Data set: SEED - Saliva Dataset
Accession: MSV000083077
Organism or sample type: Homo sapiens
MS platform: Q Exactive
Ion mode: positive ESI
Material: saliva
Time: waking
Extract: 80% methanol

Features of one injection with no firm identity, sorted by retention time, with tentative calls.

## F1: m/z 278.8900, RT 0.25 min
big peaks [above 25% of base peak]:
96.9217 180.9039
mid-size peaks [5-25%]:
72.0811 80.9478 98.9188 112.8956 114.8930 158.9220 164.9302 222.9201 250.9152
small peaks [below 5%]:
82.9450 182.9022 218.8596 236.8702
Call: Likely inorganic or metal-containing ion.

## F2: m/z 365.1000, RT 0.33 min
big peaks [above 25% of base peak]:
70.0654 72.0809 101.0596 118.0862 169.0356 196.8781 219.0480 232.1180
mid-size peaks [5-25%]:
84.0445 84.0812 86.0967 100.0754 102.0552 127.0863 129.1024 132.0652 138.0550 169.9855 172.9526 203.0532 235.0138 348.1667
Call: Small ions: 138.0550 C7H8NO2+, 132.0652 C5H10NO3+, 129.1024 C6H13N2O+, 127.0863 C6H11N2O+, 118.0862 C5H12NO2+, 102.0552 C4H8NO2+, 101.0596 C5H9O2+, 100.0754 C5H10NO+, 86.0967 C5H12N+, 84.0812 C5H10N+, 84.0445 C4H6NO+, 72.0809 C4H10N+, 70.0654 C4H8N+. Commonly read as 70.0654 (proline immonium), though other structures fit.

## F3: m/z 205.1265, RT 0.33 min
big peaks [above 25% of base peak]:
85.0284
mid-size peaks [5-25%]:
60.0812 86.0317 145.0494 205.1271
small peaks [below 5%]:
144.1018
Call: Composition C9H18NO4+; not identified further. Class: Carboxylic acids and derivatives. The selected precursor is its M+1 isotope peak.

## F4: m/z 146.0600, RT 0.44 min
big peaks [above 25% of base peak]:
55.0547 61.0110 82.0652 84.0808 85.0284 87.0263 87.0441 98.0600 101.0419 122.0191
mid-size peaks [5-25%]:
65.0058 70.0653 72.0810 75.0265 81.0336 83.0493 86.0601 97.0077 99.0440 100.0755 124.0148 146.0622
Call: Best ion formula, uncertain: C9H8NO+. Possibly formed in the source. Much of the strong signal is not assigned to this ion.

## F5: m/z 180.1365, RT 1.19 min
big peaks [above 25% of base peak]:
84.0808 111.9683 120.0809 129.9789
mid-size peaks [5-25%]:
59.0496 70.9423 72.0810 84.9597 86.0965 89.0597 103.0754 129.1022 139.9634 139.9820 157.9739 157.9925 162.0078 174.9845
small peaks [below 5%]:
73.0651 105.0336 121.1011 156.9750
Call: Small ions: 120.0809 C8H10N+, 86.0965 C5H12N+, 84.0808 C5H10N+, 72.0810 C4H10N+, 59.0496 C3H7O+. Commonly read as 120.0809 (phenylalanine immonium), 86.0965 (leucine or isoleucine immonium), 84.0808 (lysine or pipecolate immonium), though other structures fit.

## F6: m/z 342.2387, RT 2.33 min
big peaks [above 25% of base peak]:
70.0654 [C4H8N+] 86.0965 [C5H12N+] 116.0705 [C5H10NO2+] 199.1803 [C11H23N2O+ (C6H9NO3 lost)]
mid-size peaks [5-25%]:
72.0810 [C4H10N+] 110.0715 [C5H8N3+] 129.1020 [C6H13N2O+] 163.0756 [C10H11O2+ (C7H21N3O2 lost)] 227.1755 [C12H23N2O2+ (C5H9NO2 lost)] 301.0734
small peaks [below 5%]:
50.0134 84.0807 87.0438 89.0595 91.0911 105.0336 [C7H5O+] 200.1856 316.3547 327.0060
Call: Tentatively Ile-Ile-Pro, CCC(C)C(N)C(=O)NC(C(=O)N1CCCC1C(=O)O)C(C)CC or a related isomer (C17H31N3O4, [M+H]+). Class: Carboxylic acids and derivatives.
Structure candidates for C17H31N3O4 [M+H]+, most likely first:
  Ile-Ile-Pro, CCC(C)C(N)C(=O)NC(C(=O)N1CCCC1C(=O)O)C(C)CC: 0.25
  Ile-Leu-Pro, CCC(C)C(N)C(=O)NC(CC(C)C)C(=O)N1CCCC1C(=O)O: 0.08
  Leu-Ile-Pro, CCC(C)C(NC(=O)C(N)CC(C)C)C(=O)N1CCCC1C(=O)O: 0.05
  Leu-Leu-Pro, CC(C)CC(N)C(=O)NC(CC(C)C)C(=O)N1CCCC1C(=O)O: 0.05
  other: 0.57

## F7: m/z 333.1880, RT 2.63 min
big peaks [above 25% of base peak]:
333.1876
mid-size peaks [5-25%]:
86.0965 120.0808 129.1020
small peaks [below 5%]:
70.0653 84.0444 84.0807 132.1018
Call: Small ions: 132.1018 C6H14NO2+, 129.1020 C6H13N2O+, 120.0808 C8H10N+, 86.0965 C5H12N+, 84.0807 C5H10N+, 84.0444 C4H6NO+, 70.0653 C4H8N+. Commonly read as 120.0808 (phenylalanine immonium), 86.0965 (leucine or isoleucine immonium), 84.0807 (lysine or pipecolate immonium), though other structures fit. Tentative formulas, best first: C12H25N6O5+ (100% of fragment height).

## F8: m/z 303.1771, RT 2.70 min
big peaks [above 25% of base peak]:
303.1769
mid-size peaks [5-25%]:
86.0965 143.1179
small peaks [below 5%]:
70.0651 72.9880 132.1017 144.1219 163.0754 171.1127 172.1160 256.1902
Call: Tentative formulas, best first: C11H23N6O4+ (79% of fragment height). If C11H23N6O4+: assigned ions: 171.1127 C8H15N2O2+, 143.1179 C7H15N2O+, 132.1017 C6H14NO2+, 86.0965 C5H12N+.
